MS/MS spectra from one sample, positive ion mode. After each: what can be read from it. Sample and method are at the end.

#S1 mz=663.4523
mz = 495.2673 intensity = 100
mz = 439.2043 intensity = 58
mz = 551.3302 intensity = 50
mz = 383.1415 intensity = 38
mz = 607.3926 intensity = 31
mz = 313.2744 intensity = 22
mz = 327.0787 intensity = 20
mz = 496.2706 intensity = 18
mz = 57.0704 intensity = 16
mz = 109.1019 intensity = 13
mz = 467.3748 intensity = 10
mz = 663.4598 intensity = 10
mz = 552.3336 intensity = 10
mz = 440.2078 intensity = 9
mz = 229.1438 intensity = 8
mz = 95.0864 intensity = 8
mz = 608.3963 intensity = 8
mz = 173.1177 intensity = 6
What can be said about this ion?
[M+H]+ of C42H63O4P; probably Tris(2,4-di-tert-butylphenyl)phosphate, CC(C)(C)c1ccc(OP(=O)(Oc2ccc(C(C)(C)C)cc2C(C)(C)C)Oc2ccc(C(C)(C)C)cc2C(C)(C)C)c(C(C)(C)C)c1 or a near isomer. Elutes at 11.3 min.

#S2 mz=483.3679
mz = 83.0865 intensity = 100 annotation = C6H11+
mz = 483.3694 intensity = 62 annotation = C28H51O6+ (precursor)
mz = 111.0812 intensity = 60 annotation = C7H11O+
mz = 189.1127 intensity = 45 annotation = C9H17O4+
mz = 57.0710 intensity = 45 annotation = C4H9+
mz = 95.0864 intensity = 42 annotation = C7H11+
mz = 89.0606 intensity = 41
mz = 71.0866 intensity = 38 annotation = C5H11+
mz = 109.1019 intensity = 32 annotation = C8H13+
mz = 69.0709 intensity = 30 annotation = C5H9+
mz = 139.0758 intensity = 28 annotation = C8H11O2+
mz = 81.0709 intensity = 28 annotation = C6H9+
mz = 157.0865 intensity = 27 annotation = C8H13O3+
mz = 55.0553 intensity = 26 annotation = C4H7+
mz = 133.0865 intensity = 25
mz = 85.1021 intensity = 25 annotation = C6H13+
mz = 97.1020 intensity = 18 annotation = C7H13+
mz = 125.0968 intensity = 16
What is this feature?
Best ion formula, uncertain: C28H51O6+. Elutes at 11.4 min.

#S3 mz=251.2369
mz = 95.0864 intensity = 100 annotation = C7H11+
mz = 149.0239 intensity = 72
mz = 109.1019 intensity = 59 annotation = C8H13+
mz = 81.0709 intensity = 55 annotation = C6H9+
mz = 121.1018 intensity = 44
mz = 169.1592 intensity = 42 annotation = C11H21O+ loss of C6H10
mz = 251.2383 intensity = 41 annotation = C17H31O+ (precursor)
mz = 123.0811 intensity = 38
mz = 69.0709 intensity = 36 annotation = C5H9+
mz = 67.0553 intensity = 35 annotation = C5H7+
mz = 57.0710 intensity = 34 annotation = C4H9+
mz = 107.0863 intensity = 30 annotation = C8H11+
mz = 93.0707 intensity = 26 annotation = C7H9+
mz = 83.0865 intensity = 26 annotation = C6H11+
mz = 123.1174 intensity = 24
mz = 135.1173 intensity = 24
mz = 125.0603 intensity = 17
mz = 71.0866 intensity = 16 annotation = C5H11+
Identity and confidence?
Likely formula C17H30O ([M+H]+, ion C17H31O+). Estimated probability 0.87. Elutes at 11.4 min.

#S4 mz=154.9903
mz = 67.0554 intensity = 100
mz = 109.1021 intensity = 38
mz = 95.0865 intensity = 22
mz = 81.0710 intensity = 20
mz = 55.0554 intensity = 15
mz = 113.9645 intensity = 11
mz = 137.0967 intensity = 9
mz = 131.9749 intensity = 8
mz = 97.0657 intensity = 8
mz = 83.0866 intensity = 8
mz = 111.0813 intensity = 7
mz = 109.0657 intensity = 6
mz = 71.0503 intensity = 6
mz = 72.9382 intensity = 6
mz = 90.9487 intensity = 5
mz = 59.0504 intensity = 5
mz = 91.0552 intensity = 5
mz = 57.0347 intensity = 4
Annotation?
Likely iron adduct ion: FeC4H7N2O+. A better scan would help confirm this. Estimated probability 0.93. Elutes at 11.4 min.

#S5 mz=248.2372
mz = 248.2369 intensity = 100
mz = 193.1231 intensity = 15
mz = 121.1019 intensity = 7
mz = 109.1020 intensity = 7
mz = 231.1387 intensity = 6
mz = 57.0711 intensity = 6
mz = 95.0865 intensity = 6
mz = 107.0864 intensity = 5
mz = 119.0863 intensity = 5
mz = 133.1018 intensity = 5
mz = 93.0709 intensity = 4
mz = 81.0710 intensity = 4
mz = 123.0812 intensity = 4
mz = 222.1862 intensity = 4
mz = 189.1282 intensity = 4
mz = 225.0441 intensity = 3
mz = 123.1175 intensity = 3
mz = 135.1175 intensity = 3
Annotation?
Low-mass fragments fit 119.0863 C9H11+, 109.1020 C8H13+, 107.0864 C8H11+, 95.0865 C7H11+, 93.0709 C7H9+, 81.0710 C6H9+. No formula scored well. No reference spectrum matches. Elutes at 11.5 min.

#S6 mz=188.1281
mz = 125.0967 intensity = 100
mz = 97.1021 intensity = 90 annotation = C7H13+ loss of C2H5NO3
mz = 171.1173 intensity = 85
mz = 55.0554 intensity = 40 annotation = C4H7+
mz = 83.0865 intensity = 38 annotation = C6H11+
mz = 107.0863 intensity = 33 annotation = C8H11+ loss of CH7NO3
mz = 156.0939 intensity = 32
mz = 106.9053 intensity = 23
mz = 159.1174 intensity = 22
mz = 145.1017 intensity = 19
mz = 153.0915 intensity = 17 annotation = C9H13O2+ loss of H2O + NH3
mz = 79.0553 intensity = 16 annotation = C6H7+
mz = 142.1232 intensity = 16
mz = 67.0553 intensity = 15 annotation = C5H7+
mz = 170.1182 intensity = 13 annotation = C9H16NO2+ loss of H2O
mz = 81.0709 intensity = 13 annotation = C6H9+
mz = 69.0709 intensity = 11 annotation = C5H9+
mz = 119.0861 intensity = 10
What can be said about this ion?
Likely formula C9H14O3 ([M+NH4]+, ion C9H18NO3+). Estimated probability 0.86. Elutes at 11.5 min.

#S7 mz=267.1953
mz = 98.9850 intensity = 100
mz = 123.0811 intensity = 41
mz = 109.1019 intensity = 37 annotation = C8H13+
mz = 95.0864 intensity = 32 annotation = C7H11+
mz = 249.1860 intensity = 28 annotation = C16H25O2+ loss of H2O
mz = 81.0709 intensity = 28 annotation = C6H9+
mz = 121.1018 intensity = 25
mz = 267.1968 intensity = 24 annotation = C16H27O3+ (precursor)
mz = 69.0710 intensity = 23 annotation = C5H9+
mz = 123.1174 intensity = 21
mz = 107.0863 intensity = 21 annotation = C8H11+
mz = 99.0813 intensity = 21 annotation = C6H11O+
mz = 109.0656 intensity = 20 annotation = C7H9O+
mz = 83.0865 intensity = 19 annotation = C6H11+
mz = 85.0658 intensity = 18 annotation = C5H9O+
mz = 119.0862 intensity = 18 annotation = C9H11+
mz = 57.0710 intensity = 17 annotation = C4H9+
mz = 147.1174 intensity = 17 annotation = C11H15+
What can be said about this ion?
Composition C16H27O3+; not identified further. Estimated probability 1.00. Elutes at 11.5 min.

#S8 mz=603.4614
mz = 273.1856 intensity = 100
mz = 95.0864 intensity = 50 annotation = C7H11+
mz = 109.1019 intensity = 44 annotation = C8H13+
mz = 313.2744 intensity = 44
mz = 81.0708 intensity = 38 annotation = C6H9+
mz = 83.0864 intensity = 32 annotation = C6H11+
mz = 69.0710 intensity = 30 annotation = C5H9+
mz = 123.0811 intensity = 30
mz = 585.4518 intensity = 29
mz = 161.0966 intensity = 28 annotation = C11H13O+
mz = 107.0863 intensity = 28 annotation = C8H11+
mz = 67.0553 intensity = 28 annotation = C5H7+
mz = 97.0657 intensity = 27 annotation = C6H9O+
mz = 57.0710 intensity = 27 annotation = C4H9+
mz = 119.0861 intensity = 27 annotation = C9H11+
mz = 121.1018 intensity = 25
mz = 123.1175 intensity = 25
mz = 133.1015 intensity = 25
What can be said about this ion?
Composition C37H63O6+; not identified further. Estimated probability 0.98. Elutes at 11.5 min.

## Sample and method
Source given for the study: environmental samples
Study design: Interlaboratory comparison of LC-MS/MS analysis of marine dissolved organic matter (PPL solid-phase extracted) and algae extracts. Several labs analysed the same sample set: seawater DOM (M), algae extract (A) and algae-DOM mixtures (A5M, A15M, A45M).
Method: laboratory 12
Extract: PPL solid-phase extraction
Material: algae extract
Project: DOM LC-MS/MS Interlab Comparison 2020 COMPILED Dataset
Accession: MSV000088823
